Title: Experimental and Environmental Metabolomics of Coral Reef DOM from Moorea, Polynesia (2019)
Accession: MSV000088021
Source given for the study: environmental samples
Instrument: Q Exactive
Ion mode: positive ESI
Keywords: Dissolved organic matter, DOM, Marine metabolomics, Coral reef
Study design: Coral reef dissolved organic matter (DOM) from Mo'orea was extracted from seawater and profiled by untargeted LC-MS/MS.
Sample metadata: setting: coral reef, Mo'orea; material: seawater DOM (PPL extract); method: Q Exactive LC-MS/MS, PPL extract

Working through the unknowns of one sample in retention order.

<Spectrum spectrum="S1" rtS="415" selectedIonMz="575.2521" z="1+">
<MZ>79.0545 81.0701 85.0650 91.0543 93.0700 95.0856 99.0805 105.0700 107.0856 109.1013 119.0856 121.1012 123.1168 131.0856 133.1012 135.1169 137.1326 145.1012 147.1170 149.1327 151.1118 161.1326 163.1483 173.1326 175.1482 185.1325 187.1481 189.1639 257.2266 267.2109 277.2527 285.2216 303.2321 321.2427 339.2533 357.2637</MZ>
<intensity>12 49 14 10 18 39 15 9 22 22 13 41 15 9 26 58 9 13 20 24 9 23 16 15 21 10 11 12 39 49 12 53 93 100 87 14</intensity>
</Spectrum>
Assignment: Tentative formulas, best first: C27H43O11S+ 0.74. Top candidate: [M+H]+ of C27H42O11S. Low-mass fragments fit 161.1326 C12H17+, 149.1327 C11H17+, 135.1169 C10H15+, 133.1012 C10H13+, 109.1013 C8H13+, 107.0856 C8H11+, 95.0856 C7H11+, 81.0701 C6H9+.

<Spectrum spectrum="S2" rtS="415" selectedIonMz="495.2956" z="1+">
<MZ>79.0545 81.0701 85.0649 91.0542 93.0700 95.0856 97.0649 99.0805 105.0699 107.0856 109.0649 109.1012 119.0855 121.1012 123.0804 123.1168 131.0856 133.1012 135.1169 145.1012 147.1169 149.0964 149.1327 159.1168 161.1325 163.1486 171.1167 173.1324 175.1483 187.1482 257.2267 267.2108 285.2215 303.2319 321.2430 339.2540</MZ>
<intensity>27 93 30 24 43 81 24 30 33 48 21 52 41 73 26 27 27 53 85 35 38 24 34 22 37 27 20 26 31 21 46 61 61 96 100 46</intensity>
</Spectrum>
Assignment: Fragments: 321.2430 C20H33O3+, 303.2319 C20H31O2+. C27H43O8+; most likely C27H42O8 as [M+H]+. No structure assigned.

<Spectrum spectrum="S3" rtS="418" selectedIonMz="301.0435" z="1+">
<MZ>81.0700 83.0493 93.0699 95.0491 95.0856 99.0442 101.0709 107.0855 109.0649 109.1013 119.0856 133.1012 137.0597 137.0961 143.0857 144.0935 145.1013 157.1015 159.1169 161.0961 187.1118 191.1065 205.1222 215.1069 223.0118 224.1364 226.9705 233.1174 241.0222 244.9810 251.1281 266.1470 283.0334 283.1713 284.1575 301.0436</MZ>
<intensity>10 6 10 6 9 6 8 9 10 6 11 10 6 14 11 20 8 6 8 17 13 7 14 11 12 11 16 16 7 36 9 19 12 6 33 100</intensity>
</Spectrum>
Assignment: Losses from the precursor: H2O to 283.0334, C4H8 to 244.9810, C2H4O2 to 241.0222. Low-mass fragments fit 137.0597 C8H9O2+, 101.0709 C4H9N2O+, 99.0442 C5H7O2+, 95.0856 C7H11+, 95.0491 C6H7O+, 93.0699 C7H9+, 83.0493 C5H7O+, 81.0700 C6H9+.

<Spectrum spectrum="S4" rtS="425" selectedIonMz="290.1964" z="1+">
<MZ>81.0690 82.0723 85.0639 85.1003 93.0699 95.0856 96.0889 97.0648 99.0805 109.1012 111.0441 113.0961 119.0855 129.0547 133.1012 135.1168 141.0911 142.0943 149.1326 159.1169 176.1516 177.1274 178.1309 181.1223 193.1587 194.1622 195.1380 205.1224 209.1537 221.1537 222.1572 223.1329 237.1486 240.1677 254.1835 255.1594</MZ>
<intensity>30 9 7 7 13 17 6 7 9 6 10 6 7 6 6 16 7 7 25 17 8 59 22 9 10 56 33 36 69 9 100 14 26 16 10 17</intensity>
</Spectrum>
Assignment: The ion is C14H28NO5+. Another ion of the same compound would help confirm this.

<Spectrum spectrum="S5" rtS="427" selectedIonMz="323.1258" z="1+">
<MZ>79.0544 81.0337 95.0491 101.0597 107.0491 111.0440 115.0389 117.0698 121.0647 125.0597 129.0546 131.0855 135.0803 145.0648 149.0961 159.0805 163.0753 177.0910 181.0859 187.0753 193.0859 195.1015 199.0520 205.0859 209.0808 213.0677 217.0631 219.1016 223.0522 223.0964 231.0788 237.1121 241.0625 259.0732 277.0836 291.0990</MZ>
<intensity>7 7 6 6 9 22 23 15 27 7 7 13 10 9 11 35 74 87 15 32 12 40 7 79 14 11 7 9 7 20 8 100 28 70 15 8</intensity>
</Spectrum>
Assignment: Best ion formula, uncertain: C15H24KO5+.

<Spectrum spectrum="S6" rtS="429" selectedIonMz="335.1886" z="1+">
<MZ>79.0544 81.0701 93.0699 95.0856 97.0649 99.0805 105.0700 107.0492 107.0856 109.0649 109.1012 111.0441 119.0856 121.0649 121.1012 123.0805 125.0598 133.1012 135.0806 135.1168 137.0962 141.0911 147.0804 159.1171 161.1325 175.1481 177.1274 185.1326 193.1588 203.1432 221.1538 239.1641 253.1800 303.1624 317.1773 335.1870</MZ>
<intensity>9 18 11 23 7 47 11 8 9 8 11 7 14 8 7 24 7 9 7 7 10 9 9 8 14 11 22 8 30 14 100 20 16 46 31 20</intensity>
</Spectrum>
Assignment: Tentative formulas, best first: C16H31O5S+ 0.48; C19H28ClN2O+ 0.12. Losses from the precursor: H2O to 317.1773, CH4O to 303.1624. Low-mass fragments fit 161.1325 C12H17+, 123.0805 C8H11O+, 119.0856 C9H11+, 109.1012 C8H13+, 99.0805 C6H11O+, 95.0856 C7H11+, 93.0699 C7H9+, 81.0701 C6H9+.

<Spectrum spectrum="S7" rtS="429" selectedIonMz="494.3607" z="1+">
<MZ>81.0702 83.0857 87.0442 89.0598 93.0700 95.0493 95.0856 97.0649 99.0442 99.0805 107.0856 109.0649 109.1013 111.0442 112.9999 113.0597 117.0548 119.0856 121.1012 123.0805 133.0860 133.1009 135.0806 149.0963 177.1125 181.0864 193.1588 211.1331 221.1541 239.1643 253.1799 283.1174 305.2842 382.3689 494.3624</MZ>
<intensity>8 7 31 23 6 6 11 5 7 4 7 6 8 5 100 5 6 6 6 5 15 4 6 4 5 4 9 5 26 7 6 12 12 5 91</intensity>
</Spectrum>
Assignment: Tentative formulas, best first: C25H53NO6P+ 0.64. Top candidate: [M+H]+ of C25H52NO6P. Low-mass fragments fit 133.0860 C6H13O3+, 109.1013 C8H13+, 107.0856 C8H11+, 95.0856 C7H11+, 89.0598 C4H9O2+, 87.0442 C4H7O2+, 83.0857 C6H11+, 81.0702 C6H9+.

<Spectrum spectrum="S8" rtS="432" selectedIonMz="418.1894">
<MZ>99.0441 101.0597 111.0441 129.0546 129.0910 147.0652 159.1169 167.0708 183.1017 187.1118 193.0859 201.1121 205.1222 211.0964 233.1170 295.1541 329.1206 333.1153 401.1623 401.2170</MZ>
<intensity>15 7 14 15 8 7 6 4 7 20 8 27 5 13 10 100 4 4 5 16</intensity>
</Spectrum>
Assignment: Best ion formula, uncertain: C19H32NO7S+.

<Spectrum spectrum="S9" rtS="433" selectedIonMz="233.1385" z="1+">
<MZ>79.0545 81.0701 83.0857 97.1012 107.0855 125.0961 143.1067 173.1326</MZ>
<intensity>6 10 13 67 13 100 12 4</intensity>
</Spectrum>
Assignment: Fragment formulas: 143.1067 C8H15O2+, 125.0961 C8H13O+, 107.0855 C8H11+, 97.1012 C7H13+, 83.0857 C6H11+, 81.0701 C6H9+. C11H21O5+; most likely C11H20O5 as [M+H]+. No structure assigned.

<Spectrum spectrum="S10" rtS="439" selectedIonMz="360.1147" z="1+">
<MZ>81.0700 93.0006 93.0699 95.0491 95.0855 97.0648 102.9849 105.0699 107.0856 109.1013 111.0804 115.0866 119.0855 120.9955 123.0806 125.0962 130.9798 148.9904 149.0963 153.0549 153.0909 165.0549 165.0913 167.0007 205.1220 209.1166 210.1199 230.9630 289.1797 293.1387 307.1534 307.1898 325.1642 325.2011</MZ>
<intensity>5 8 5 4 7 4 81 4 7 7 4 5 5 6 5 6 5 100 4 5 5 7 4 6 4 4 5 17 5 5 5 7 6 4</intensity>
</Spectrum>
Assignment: Tentative formulas, best first: C12H26NO7S2+ 0.43. Low-mass fragments fit 125.0962 C8H13O+, 123.0806 C8H11O+, 109.1013 C8H13+, 107.0856 C8H11+, 95.0855 C7H11+, 93.0699 C7H9+.

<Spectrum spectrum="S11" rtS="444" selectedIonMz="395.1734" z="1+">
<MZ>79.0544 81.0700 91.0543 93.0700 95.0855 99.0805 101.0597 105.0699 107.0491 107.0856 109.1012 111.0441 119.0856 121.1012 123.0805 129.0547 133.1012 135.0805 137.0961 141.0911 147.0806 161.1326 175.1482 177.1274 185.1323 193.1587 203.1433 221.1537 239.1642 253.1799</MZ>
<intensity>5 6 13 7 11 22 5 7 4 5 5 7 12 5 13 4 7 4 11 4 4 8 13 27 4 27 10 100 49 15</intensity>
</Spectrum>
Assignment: Tentative formulas, best first: C17H31O8S+ 0.84. Top candidate: [M+H]+ of C17H30O8S. Low-mass fragments fit 161.1326 C12H17+, 137.0961 C9H13O+, 133.1012 C10H13+, 123.0805 C8H11O+, 119.0856 C9H11+, 99.0805 C6H11O+, 95.0855 C7H11+, 91.0543 C7H7+.

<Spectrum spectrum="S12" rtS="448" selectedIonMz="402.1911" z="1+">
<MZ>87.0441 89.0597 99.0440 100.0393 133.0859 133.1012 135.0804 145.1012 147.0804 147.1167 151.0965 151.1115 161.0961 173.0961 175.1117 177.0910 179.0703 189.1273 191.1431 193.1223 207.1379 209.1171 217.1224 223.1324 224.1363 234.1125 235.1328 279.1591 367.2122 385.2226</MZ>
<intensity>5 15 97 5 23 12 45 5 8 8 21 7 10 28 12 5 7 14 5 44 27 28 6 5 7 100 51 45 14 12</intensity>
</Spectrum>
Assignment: Assigned ions: 279.1591 C16H23O4+, 235.1328 C14H19O3+, 234.1125 C13H16NO3+, 193.1223 C12H17O2+, 135.0804 C9H11O+, 99.0440 C5H7O2+. C22H28NO6+; most likely C22H27NO6 as [M+H]+. No structure assigned.

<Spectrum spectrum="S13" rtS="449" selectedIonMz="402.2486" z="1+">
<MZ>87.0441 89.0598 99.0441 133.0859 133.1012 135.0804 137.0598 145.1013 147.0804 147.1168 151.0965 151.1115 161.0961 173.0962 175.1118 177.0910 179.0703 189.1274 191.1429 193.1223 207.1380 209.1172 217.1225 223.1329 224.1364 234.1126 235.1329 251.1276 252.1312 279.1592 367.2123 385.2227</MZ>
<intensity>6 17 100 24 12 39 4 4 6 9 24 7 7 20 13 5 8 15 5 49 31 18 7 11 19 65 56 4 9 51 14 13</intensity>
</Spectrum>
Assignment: Fragments: 207.1380 C13H19O2+, 193.1223 C12H17O2+, 135.0804 C9H11O+, 99.0441 C5H7O2+. Best ion formula, uncertain: C20H36NO7+.

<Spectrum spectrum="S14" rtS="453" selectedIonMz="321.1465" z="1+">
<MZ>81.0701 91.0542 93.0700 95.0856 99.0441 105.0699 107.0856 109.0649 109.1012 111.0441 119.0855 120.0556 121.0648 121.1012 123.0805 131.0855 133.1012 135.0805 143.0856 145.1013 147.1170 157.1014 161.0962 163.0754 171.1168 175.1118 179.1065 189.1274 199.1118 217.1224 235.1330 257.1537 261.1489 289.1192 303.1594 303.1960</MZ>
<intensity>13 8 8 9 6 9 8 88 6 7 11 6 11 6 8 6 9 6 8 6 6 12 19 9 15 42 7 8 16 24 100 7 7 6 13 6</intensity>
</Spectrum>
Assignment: Low-mass fragments fit 171.1168 C13H15+, 157.1014 C12H13+, 133.1012 C10H13+, 121.0648 C8H9O+, 119.0855 C9H11+, 109.0649 C7H9O+, 105.0699 C8H9+, 81.0701 C6H9+.

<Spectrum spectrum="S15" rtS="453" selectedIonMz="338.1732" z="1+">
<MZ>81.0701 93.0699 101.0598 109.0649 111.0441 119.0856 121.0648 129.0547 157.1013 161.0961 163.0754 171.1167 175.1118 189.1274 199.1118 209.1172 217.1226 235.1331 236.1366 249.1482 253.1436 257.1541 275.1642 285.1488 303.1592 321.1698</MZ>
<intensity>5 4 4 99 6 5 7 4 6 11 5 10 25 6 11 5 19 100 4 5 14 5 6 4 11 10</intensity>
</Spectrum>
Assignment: Tentative formulas, best first: C14H29NO6P+ 0.09. Low-mass fragments fit 171.1167 C13H15+, 157.1013 C12H13+, 121.0648 C8H9O+, 119.0856 C9H11+, 111.0441 C6H7O2+, 109.0649 C7H9O+.

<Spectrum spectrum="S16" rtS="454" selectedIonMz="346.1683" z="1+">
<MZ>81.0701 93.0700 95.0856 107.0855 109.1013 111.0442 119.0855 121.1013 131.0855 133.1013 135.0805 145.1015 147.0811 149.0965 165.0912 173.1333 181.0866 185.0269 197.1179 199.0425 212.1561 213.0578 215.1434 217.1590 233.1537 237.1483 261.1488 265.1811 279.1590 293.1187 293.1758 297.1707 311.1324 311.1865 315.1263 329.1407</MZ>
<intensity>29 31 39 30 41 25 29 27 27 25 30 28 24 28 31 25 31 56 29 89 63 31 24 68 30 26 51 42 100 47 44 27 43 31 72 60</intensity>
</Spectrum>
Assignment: Best ion formula, uncertain: C16H28NO5S+.
